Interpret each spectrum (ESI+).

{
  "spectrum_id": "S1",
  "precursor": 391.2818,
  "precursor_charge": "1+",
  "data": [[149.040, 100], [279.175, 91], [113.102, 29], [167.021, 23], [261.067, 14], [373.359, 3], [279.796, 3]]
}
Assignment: Reads as siloxane background ion. It comes off at 4486 s.

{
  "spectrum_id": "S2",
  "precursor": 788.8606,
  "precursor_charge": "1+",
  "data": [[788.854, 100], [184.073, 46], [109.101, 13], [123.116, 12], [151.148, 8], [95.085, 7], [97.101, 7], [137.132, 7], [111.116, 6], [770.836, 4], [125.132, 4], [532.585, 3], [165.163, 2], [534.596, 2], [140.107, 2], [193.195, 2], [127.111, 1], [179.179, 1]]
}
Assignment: Fragments with one fitting formula: 165.163 C12H21+, 151.148 C11H19+, 137.132 C10H17+, 125.132 C9H17+, 123.116 C9H15+, 111.116 C8H15+, 109.101 C8H13+, 97.101 C7H13+, 95.085 C7H11+. No confident formula. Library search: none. It comes off at 4408 s.

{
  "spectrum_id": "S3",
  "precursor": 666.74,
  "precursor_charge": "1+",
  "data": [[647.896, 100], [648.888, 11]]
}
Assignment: Reads as inorganic or metal-containing ion. It comes off at 4460 s.

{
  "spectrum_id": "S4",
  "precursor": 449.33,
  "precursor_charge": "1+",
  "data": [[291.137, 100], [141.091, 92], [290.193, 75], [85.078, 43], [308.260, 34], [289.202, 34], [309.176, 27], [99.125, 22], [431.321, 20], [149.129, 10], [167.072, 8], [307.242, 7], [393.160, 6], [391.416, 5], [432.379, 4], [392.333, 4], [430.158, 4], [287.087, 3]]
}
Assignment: Fragments with one fitting formula: 141.091 C8H13O2+. No confident formula. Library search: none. It comes off at 4924 s.

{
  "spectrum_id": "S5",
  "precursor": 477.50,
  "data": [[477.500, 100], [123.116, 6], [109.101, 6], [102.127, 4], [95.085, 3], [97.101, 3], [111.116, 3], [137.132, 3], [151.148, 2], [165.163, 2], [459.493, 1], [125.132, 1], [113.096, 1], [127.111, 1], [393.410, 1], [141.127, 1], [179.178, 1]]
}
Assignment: Fragments with one fitting formula: 165.163 C12H21+, 151.148 C11H19+, 137.132 C10H17+, 125.132 C9H17+, 123.116 C9H15+, 113.096 C7H13O+, 111.116 C8H15+, 109.101 C8H13+, 102.127 C6H16N+, 97.101 C7H13+, 95.085 C7H11+. No confident formula. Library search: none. It comes off at 4166 s.

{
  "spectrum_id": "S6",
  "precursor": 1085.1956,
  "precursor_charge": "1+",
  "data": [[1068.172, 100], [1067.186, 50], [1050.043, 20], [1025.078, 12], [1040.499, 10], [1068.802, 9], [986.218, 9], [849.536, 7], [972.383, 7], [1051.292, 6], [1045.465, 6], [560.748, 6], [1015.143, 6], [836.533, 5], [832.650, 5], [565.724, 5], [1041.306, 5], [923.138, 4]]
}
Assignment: No confident formula. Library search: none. It comes off at 4730 s.

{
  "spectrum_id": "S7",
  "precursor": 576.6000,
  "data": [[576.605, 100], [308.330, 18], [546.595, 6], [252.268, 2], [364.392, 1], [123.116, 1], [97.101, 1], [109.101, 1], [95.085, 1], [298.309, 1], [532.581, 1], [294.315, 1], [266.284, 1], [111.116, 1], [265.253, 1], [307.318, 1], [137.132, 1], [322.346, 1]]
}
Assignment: Fragments with one fitting formula: 123.116 C9H15+, 109.101 C8H13+, 97.101 C7H13+, 95.085 C7H11+. No confident formula. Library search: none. It comes off at 4203 s.

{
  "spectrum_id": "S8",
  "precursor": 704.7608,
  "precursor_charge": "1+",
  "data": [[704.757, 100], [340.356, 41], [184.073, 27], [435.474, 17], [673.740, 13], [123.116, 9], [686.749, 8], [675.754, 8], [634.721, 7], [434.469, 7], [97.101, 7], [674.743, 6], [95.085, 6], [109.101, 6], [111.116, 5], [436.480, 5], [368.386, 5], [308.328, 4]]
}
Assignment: Fragments with one fitting formula: 123.116 C9H15+, 111.116 C8H15+, 109.101 C8H13+, 97.101 C7H13+, 95.085 C7H11+. No confident formula. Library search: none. It comes off at 4381 s.

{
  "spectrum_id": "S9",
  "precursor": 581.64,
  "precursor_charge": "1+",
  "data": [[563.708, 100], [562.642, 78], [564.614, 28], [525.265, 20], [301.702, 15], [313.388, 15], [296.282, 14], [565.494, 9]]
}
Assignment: Reads as inorganic or metal-containing ion. It comes off at 5378 s.

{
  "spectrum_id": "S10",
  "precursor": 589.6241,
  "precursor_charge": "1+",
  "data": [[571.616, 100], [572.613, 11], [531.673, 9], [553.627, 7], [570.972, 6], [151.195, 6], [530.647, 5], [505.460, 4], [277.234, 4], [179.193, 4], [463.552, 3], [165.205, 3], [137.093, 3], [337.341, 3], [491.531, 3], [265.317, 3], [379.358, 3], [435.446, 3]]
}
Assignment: No confident formula. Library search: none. It comes off at 4074 s.

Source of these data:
Source: Homo sapiens
Instrument: LTQ Orbitrap Velos
Preparation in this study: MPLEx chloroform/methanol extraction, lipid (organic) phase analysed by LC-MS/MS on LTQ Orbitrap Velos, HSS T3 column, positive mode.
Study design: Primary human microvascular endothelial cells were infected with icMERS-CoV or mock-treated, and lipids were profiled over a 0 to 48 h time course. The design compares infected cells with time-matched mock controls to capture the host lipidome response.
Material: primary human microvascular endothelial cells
Treatment: mock infection
Extract: MPLEx chloroform phase (lipids)
Time: 48 h
Method: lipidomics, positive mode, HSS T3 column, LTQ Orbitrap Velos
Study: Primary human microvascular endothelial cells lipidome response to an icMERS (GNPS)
